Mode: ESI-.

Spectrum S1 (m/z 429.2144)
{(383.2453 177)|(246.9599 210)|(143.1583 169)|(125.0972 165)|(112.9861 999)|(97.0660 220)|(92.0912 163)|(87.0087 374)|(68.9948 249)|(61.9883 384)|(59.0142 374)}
Low-mass fragments fit 125.0972 C8H13O-, 97.0660 C6H9O-, 87.0087 C3H3O3-, 59.0142 C2H3O2-. Formula: undetermined. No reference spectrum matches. The spectrum may be mixed. RT 127 s. CE 28.

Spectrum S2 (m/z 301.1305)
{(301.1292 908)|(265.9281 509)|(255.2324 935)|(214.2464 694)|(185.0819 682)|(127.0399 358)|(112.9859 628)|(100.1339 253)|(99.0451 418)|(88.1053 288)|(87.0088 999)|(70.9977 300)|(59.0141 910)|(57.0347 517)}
Ion formula probably C14H21O7-. A better scan would help confirm this. The spectrum may be mixed. RT 128 s. CE 28.
Fragment ions: 57.0347 = C3H5O-; 59.0141 = C2H3O2-; 87.0088 = C3H3O3-; 99.0451 = C5H7O2-; 127.0399 = C6H7O3-; 185.0819 = C9H13O4-; 301.1292 = precursor

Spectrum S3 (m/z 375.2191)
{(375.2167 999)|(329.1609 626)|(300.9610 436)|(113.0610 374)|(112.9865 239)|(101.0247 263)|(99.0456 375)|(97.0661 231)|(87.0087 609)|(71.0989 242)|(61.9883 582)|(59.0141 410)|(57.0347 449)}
Ion formula probably C22H31O5-. A better scan would help confirm this. The spectrum may be mixed. RT 128 s. CE 28.
Fragment ions: 57.0347 = C3H5O-; 59.0141 = C2H3O2-; 87.0087 = C3H3O3-; 97.0661 = C6H9O-; 99.0456 = C5H7O2-; 101.0247 = C4H5O3-; 113.0610 = C6H9O2-; 375.2167 = precursor

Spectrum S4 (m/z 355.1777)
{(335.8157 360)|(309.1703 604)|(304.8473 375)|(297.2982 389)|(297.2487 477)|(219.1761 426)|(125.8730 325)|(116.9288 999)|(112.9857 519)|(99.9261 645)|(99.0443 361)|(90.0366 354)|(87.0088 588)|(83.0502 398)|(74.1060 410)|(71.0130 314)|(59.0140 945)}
Ion formula probably C18H27O7-. This ion alone may not settle the call. The spectrum may be mixed. RT 129 s. CE 28.

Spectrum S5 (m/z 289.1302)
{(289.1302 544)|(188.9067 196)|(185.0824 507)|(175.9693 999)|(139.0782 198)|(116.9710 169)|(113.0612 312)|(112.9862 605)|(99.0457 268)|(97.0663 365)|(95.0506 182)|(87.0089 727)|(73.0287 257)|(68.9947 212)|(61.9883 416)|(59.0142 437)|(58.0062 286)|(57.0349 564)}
Ion formula probably C13H21O7-. A better scan would help confirm this. RT 132 s. CE 28.
Fragment ions: 57.0349 = C3H5O-; 59.0142 = C2H3O2-; 73.0287 = C3H5O2-; 87.0089 = C3H3O3-; 95.0506 = C6H7O-; 97.0663 = C6H9O-; 99.0457 = C5H7O2-; 113.0612 = C6H9O2-; 185.0824 = C9H13O4-; 289.1302 = precursor

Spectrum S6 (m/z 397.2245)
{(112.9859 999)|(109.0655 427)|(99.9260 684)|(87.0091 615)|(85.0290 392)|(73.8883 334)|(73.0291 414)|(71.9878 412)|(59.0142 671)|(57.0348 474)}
Ion formula probably C21H33O7-. The spectrum may be mixed. RT 132 s. CE 28.
Fragment ions: 57.0348 = C3H5O-; 59.0142 = C2H3O2-; 73.0291 = C3H5O2-; 85.0290 = C4H5O2-; 87.0091 = C3H3O3-; 109.0655 = C7H9O-

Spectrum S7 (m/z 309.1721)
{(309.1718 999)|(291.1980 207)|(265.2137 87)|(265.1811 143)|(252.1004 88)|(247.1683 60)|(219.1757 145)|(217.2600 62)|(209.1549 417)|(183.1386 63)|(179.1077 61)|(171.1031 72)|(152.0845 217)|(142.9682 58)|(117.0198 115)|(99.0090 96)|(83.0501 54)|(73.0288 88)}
Ion formula probably C17H25O5-. RT 133 s. CE 28.
Fragment ions: 73.0288 = C3H5O2-; 83.0501 = C5H7O-; 99.0090 = C4H3O3-; 117.0198 = C4H5O4-; 152.0845 = C9H12O2-•; 171.1031 = C9H15O3-; 179.1077 = C11H15O2-; 183.1386 = C11H19O2-; 209.1549 = C13H21O2-; 219.1757 = C15H23O- (loss of C2H2O4); 252.1004 = C13H16O5-•; 265.1811 = C16H25O3- (loss of CO2); 309.1718 = precursor

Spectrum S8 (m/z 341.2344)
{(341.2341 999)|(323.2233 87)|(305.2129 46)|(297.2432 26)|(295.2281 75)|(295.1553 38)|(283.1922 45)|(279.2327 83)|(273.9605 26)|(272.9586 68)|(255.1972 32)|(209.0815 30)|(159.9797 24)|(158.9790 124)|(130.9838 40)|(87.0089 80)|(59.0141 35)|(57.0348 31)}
Ion formula probably C19H33O5-. RT 133 s. CE 28.
Fragment ions: 57.0348 = C3H5O-; 59.0141 = C2H3O2-; 87.0089 = C3H3O3-; 255.1972 = C15H27O3- (loss of C4H6O2); 279.2327 = C18H31O2- (loss of CH2O3); 283.1922 = C16H27O4- (loss of C3H6O); 295.2281 = C18H31O3- (loss of CH2O2); 297.2432 = C18H33O3- (loss of CO2); 305.2129 = C19H29O3- (loss of 2 H2O); 323.2233 = C19H31O4- (loss of H2O); 341.2341 = precursor

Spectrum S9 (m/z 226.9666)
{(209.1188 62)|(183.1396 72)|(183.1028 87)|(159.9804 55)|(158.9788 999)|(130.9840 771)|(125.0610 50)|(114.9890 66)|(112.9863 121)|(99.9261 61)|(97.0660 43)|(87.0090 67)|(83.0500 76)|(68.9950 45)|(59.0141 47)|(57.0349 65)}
Formula: undetermined. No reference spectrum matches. The spectrum may be mixed. RT 133 s. CE 28.

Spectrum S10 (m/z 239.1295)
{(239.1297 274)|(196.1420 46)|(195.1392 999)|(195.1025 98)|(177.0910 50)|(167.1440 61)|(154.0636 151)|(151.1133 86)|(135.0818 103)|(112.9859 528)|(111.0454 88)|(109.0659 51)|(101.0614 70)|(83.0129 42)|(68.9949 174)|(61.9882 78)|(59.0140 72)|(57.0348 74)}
Ion formula probably C13H19O4-. The spectrum may be mixed. RT 133 s. CE 28.
Fragment ions: 57.0348 = C3H5O-; 59.0140 = C2H3O2-; 101.0614 = C5H9O2-; 109.0659 = C7H9O-; 111.0454 = C6H7O2-; 135.0818 = C9H11O-; 151.1133 = C10H15O- (loss of C3H4O3); 154.0636 = C8H10O3-•; 167.1440 = C11H19O- (loss of C2O3); 195.1025 = C11H15O3- (loss of C2H4O); 195.1392 = C12H19O2- (loss of CO2); 239.1297 = precursor

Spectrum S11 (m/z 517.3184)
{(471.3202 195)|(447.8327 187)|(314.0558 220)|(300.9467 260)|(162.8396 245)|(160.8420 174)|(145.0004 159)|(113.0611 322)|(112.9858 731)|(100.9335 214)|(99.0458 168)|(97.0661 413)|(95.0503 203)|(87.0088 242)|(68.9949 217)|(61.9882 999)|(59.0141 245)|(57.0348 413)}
Low-mass fragments fit 113.0611 C6H9O2-, 99.0458 C5H7O2-, 97.0661 C6H9O-, 95.0503 C6H7O-, 87.0088 C3H3O3-, 59.0141 C2H3O2-, 57.0348 C3H5O-. Formula: undetermined. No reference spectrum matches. The spectrum may be mixed. RT 134 s. CE 28.

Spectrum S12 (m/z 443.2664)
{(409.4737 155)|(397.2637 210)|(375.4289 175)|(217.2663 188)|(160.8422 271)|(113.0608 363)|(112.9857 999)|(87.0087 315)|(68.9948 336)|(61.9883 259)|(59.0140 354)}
Ion formula probably C23H39O8-. This ion alone may not settle the call. Some main peaks are unassigned, so the spectrum may be mixed. The spectrum may be mixed. RT 134 s. CE 28.

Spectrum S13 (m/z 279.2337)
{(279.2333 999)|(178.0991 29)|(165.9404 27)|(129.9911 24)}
Ion formula probably C18H31O2-. RT 134 s. CE 28.

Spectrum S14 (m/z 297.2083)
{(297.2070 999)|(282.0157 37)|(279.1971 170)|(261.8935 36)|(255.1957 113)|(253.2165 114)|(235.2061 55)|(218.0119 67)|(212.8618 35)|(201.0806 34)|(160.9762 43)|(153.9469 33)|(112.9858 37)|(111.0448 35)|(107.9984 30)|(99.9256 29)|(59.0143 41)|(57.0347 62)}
The ion is C17H29O4-. The spectrum may be mixed. RT 135 s. CE 28.

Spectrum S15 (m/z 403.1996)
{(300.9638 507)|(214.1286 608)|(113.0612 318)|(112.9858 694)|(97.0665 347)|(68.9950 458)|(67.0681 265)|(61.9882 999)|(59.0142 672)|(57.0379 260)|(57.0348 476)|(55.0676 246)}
Low-mass fragments fit 113.0612 C6H9O2-, 97.0665 C6H9O-, 59.0142 C2H3O2-, 57.0348 C3H5O-. Formula: undetermined. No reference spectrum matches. The spectrum may be mixed. RT 135 s. CE 28.

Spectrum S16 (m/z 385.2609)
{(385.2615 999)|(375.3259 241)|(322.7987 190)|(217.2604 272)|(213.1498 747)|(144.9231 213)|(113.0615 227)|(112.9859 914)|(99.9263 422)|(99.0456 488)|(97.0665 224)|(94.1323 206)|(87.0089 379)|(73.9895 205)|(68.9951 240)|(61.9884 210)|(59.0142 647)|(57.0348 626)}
Low-mass fragments fit 113.0615 C6H9O2-, 99.0456 C5H7O2-, 97.0665 C6H9O-, 87.0089 C3H3O3-, 59.0142 C2H3O2-, 57.0348 C3H5O-. Formula: undetermined. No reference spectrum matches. The spectrum may be mixed. RT 135 s. CE 28.

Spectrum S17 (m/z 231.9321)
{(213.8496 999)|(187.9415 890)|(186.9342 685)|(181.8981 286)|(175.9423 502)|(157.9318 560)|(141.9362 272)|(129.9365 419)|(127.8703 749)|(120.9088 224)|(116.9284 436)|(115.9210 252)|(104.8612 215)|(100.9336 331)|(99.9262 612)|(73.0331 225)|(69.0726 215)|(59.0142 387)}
Likely inorganic or metal-containing ion. RT 136 s. CE 28.

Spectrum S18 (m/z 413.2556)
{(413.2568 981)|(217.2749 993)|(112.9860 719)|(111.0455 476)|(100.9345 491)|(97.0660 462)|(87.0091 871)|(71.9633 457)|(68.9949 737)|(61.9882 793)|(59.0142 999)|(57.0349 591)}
Ion formula probably C22H37O7-. A better scan would help confirm this. The spectrum may be mixed. RT 136 s. CE 28.

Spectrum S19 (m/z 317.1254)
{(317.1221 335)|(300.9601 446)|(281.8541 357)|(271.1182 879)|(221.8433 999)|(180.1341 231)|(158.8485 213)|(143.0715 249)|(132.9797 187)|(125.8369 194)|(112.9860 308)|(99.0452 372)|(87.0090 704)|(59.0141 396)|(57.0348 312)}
Ion formula probably C14H21O8-. A better scan would help confirm this. RT 137 s. CE 28.

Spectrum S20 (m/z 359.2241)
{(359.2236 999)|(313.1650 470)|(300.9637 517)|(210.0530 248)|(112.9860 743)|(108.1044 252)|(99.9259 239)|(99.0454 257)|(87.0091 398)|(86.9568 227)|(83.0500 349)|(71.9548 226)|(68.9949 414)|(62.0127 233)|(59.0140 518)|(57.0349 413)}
Ion formula probably C22H31O4-. A better scan would help confirm this. Some main peaks are unassigned, so the spectrum may be mixed. The spectrum may be mixed. RT 137 s. CE 28.

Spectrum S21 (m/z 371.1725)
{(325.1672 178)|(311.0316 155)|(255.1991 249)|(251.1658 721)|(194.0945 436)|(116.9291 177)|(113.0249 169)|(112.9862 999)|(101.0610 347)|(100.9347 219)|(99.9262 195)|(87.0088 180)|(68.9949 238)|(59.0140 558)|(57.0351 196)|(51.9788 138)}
Losses from the precursor: CH2O2 to 325.1672. Low-mass fragments fit 113.0249 C5H5O3-, 101.0610 C5H9O2-, 87.0088 C3H3O3-, 59.0140 C2H3O2-, 57.0351 C3H5O-. Formula: undetermined. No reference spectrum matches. RT 138 s. CE 28.

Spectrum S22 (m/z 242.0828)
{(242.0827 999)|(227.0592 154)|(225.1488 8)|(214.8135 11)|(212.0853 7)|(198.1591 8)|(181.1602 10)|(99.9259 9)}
C14H12NO3-; most likely C14H13NO3 as [M-H]-. No structure assigned. RT 138 s. CE 28.
Fragment ions: 227.0592 = C13H9NO3-•; 242.0827 = precursor

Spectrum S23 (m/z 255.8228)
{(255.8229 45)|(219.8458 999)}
Likely inorganic or metal-containing ion. A better scan would help confirm this. RT 139 s. CE 28.

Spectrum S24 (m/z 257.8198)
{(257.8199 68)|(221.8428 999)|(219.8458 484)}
Likely inorganic or metal-containing ion. RT 139 s. CE 28.

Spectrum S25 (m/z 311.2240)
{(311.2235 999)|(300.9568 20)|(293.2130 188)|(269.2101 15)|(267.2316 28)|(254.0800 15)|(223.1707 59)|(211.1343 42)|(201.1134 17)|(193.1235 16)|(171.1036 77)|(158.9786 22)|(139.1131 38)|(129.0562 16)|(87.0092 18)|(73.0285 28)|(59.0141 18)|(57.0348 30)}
Ion formula probably C18H31O4-. RT 139 s. CE 28.
Fragment ions: 57.0348 = C3H5O-; 59.0141 = C2H3O2-; 87.0092 = C3H3O3-; 129.0562 = C6H9O3-; 139.1131 = C9H15O-; 171.1036 = C9H15O3-; 193.1235 = C12H17O2-; 201.1134 = C10H17O4-; 211.1343 = C12H19O3-; 223.1707 = C14H23O2- (loss of C4H8O2); 293.2130 = C18H29O3- (loss of H2O); 311.2235 = precursor

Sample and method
Species: Mus musculus
Instrument: Thermo Q Exactive HF hybrid Orbitrap
Material: liver
Medium: standard chow diet
Title: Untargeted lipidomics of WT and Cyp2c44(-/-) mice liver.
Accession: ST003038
